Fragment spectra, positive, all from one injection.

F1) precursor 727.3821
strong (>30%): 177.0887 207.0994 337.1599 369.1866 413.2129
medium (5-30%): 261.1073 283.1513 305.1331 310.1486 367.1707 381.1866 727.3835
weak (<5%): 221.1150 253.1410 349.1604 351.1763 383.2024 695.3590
Ion formula probably C27H52N12NaO10+. It comes off at 8.0 min.
Structure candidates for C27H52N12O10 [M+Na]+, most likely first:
- 0.46 COCN(COC)c1nc(N(COC)COC)nc(N(COC)CN(COC)c2nc(N(COC)COC)nc(N(COC)COC)n2)n1
- 0.54 none of these

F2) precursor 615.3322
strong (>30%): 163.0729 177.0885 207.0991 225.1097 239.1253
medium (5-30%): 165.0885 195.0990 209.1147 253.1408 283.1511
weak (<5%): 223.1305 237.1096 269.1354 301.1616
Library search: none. Tentative formulas, best first: C29H52NaO12+, score 0.23. It comes off at 6.4 min.

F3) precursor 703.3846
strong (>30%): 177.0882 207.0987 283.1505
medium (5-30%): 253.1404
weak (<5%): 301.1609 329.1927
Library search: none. Tentative formulas, best first: C33H60NaO14+, score 0.23. It comes off at 8.3 min.

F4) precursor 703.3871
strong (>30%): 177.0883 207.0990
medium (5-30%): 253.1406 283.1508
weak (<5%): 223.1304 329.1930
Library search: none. Tentative formulas, best first: C33H60NaO14+, score 0.29. It comes off at 7.7 min.

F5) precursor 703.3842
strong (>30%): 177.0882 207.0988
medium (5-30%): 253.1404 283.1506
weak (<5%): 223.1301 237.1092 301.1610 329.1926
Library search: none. Tentative formulas, best first: C33H60NaO14+, score 0.22. It comes off at 7.4 min.

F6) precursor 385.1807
strong (>30%): 261.1071 263.1227 293.1332 [C10H18N6NaO3+ (C3H8O3 lost)] 323.1440 337.1597 [C12H22N6NaO4+ (CH4O2 lost)]
medium (5-30%): 163.0730 165.0887 177.0886 195.0993 217.0812 [C8H13N2O5+ (C5H13N4NaO lost)] 249.1074
weak (<5%): 158.0441 185.0549 188.0546 193.8848 223.0945 279.1174 385.1814 [C13H26N6NaO6+ precursor]
Ion formula probably C13H26N6NaO6+. It comes off at 4.3 min.

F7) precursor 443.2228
strong (>30%): 381.1868 413.2130 [C15H30N6NaO6+ (CH2O lost)] 443.2237 [C16H32N6NaO7+ precursor]
medium (5-30%): 177.0888 207.0995 351.1762 383.2025
weak (<5%): 218.0654 273.1075 275.1231 283.1518 294.1175 [C10H17N5NaO4+ (C6H15NO3 lost)] 319.1497 337.1602 349.1606
Ion formula C16H32N6NaO7+; adduct and structure open. Class: Organonitrogen compounds. It comes off at 5.7 min.

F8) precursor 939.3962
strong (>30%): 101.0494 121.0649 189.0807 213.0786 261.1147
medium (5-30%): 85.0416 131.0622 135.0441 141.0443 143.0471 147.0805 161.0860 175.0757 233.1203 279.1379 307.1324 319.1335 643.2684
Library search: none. Formula: undetermined. Small ions: 141.0443 C9H5N2+. It comes off at 5.4 min.

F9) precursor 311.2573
strong (>30%): 55.0547 [C4H7+] 67.0545 [C5H7+] 69.0702 [C5H9+] 81.0700 [C6H9+] 83.0856 [C6H11+] 95.0855 [C7H11+] 97.1012 [C7H13+] 121.1011 [C9H13+ (C10H22O3 lost)] 311.2573 [C19H35O3+ precursor]
medium (5-30%): 57.0339 [C3H5O+] 57.0703 [C4H9+] 71.0858 [C5H11+] 93.0699 [C7H9+] 107.0855 [C8H11+] 109.1012 [C8H13+] 123.1168 [C9H15+ (C10H20O3 lost)] 135.1167 [C10H15+ (C9H20O3 lost)] 149.1325 [C11H17+ (C8H18O3 lost)]
A weak lead: MG 16:1, C19H36O4, [M+H-H2O]+. It comes off at 9.1 min.

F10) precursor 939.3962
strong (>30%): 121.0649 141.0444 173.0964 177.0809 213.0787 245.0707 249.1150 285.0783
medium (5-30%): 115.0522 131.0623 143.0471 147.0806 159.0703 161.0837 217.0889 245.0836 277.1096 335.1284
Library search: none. Formula: undetermined. Small ions: 141.0444 C9H5N2+. It comes off at 6.4 min.

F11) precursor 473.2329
strong (>30%): 177.0887 207.0996 381.1865 411.1969 413.2126 [C15H30N6NaO6+ (C2H4O2 lost)] 473.2340 [C17H34N6NaO8+ precursor]
medium (5-30%): 163.0730 186.9796 193.9080 221.1153 261.7123 294.1172 319.1490 349.1608 351.1760 383.2021 442.0118 443.2233 [C16H32N6NaO7+ (CH2O lost)]
Ion formula probably C17H34N6NaO8+. It comes off at 6.0 min.

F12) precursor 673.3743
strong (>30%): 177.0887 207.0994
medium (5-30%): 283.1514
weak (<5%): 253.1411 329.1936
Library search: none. Tentative formulas, best first: C32H58NaO13+, score 0.24. It comes off at 8.0 min.

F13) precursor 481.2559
strong (>30%): 189.0907 [C12H13O2+] 481.2554 [C27H38NaO6+ precursor]
medium (5-30%): 109.1010 [C8H13+] 249.1115 [C14H17O4+]
weak (<5%): 67.0545 [C5H7+] 69.0700 [C5H9+] 83.0855 95.0853 [C7H11+] 97.0646 [C6H9O+] 111.0802 145.0645 155.0814 163.0726 177.0881 207.0988 233.1898 [C16H25O+] 407.3053 415.4282
Ion formula probably C27H38NaO6+. This ion alone may not settle the call. It comes off at 9.3 min.

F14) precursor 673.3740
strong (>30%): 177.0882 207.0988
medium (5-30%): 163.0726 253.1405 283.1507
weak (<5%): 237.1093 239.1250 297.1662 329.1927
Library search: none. Tentative formulas, best first: C32H58NaO13+, score 0.24. It comes off at 7.7 min.

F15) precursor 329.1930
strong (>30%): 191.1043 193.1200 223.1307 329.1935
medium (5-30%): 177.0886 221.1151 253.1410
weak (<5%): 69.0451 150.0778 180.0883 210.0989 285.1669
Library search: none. Formula: undetermined. It comes off at 5.7 min.

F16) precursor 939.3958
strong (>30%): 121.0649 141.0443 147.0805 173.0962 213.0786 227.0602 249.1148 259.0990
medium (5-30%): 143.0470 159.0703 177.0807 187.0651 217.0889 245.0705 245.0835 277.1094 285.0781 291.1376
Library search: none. Formula: undetermined. Small ions: 141.0443 C9H5N2+. It comes off at 6.2 min.

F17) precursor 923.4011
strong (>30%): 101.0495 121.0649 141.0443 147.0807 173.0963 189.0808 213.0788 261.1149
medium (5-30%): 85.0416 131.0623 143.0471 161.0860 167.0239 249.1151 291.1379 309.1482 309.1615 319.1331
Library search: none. Formula: undetermined. Small ions: 141.0443 C9H5N2+. It comes off at 6.9 min.

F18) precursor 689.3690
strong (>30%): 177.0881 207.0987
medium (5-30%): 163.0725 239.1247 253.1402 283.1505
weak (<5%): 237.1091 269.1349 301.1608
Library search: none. Tentative formulas, best first: C39H54NaO9+, score 0.09. It comes off at 7.4 min.

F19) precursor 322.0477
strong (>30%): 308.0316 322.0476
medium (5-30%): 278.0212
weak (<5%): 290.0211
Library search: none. Formula: undetermined. It comes off at 9.8 min.

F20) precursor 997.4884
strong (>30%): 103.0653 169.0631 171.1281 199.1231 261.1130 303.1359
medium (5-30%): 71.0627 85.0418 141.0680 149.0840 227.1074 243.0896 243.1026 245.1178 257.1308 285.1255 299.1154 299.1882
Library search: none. Formula: undetermined. It comes off at 6.0 min.

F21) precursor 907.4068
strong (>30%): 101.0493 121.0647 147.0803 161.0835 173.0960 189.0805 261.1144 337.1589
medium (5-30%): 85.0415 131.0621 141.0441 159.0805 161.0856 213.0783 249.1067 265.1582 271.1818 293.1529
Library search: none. Formula: undetermined. It comes off at 7.0 min.

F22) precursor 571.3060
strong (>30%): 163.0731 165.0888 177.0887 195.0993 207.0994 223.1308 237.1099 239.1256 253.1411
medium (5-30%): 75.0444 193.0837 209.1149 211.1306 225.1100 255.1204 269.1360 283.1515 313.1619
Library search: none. Tentative formulas, best first: C27H48NaO11+, score 0.10. Small ions: 75.0444 C3H7O2+. It comes off at 5.7 min.

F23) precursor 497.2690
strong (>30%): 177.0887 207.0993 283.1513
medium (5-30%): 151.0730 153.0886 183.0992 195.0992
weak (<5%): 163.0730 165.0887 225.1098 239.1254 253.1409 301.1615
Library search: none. Tentative formulas, best first: C24H42NaO9+, score 0.18. It comes off at 4.6 min.

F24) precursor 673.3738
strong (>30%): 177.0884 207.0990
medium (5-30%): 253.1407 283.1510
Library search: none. Tentative formulas, best first: C32H58NaO13+, score 0.23. It comes off at 7.5 min.

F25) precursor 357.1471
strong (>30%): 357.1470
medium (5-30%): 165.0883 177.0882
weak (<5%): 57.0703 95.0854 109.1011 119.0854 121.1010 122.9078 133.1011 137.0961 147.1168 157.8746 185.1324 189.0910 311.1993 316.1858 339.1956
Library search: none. Formula: undetermined. Small ions: 147.1168 C11H15+, 133.1011 C10H13+, 121.1010 C9H13+, 119.0854 C9H11+, 109.1011 C8H13+, 95.0854 C7H11+, 57.0703 C4H9+. It comes off at 9.1 min.

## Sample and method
Species: Methanobacterium
Acquired on: Q-Exactive
Method: Q-Exactive, MS2 high resolution
Genotype: wild type
Treatment: 15N labelling
Data set: Methanobacter - Natural Product screen
